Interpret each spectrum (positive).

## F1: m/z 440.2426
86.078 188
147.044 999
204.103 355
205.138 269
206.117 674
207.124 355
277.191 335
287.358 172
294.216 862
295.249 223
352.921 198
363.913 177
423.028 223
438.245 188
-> Tentative composition C26H34NO5+. RT = 161 s

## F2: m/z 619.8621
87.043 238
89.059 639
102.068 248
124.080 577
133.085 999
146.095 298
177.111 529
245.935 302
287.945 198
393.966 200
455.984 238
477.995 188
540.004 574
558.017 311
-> Fragments with one fitting formula: 89.059 C4H9O2+, 87.043 C4H7O2+. Possible markers: 89.059 (polyethylene glycol unit). RT = 260 s

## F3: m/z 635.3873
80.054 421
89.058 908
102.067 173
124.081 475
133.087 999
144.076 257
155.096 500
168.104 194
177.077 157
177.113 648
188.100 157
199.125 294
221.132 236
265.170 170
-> Tentative composition C28H59O15+. A better scan would help confirm this. Much of the strong signal is not assigned to this ion. RT = 262 s

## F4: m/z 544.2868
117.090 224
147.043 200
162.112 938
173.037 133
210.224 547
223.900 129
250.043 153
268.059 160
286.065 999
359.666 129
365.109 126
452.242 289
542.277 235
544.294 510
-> Ranked ion formulas (unconfirmed): C23H47NO11P+ 0.19. RT = 277 s

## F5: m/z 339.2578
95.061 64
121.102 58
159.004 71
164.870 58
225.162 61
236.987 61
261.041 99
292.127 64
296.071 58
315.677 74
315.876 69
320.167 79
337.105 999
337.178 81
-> Fragments with one fitting formula: 121.102 C9H13+, 95.061 C5H7N2+. RT = 284 s

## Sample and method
Organism or sample type: Homo sapiens
Acquired on: impact
Preparation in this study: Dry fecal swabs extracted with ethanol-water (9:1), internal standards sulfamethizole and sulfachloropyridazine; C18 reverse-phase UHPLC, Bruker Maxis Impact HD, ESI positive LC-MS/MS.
Time: day 2
Method: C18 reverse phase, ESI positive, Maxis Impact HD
Clinical group: healthy
Material: feces
Extract: ethanol-water (9:1)
Title: Malawi Legume Study
Keywords: Stool, metabolomics
Repository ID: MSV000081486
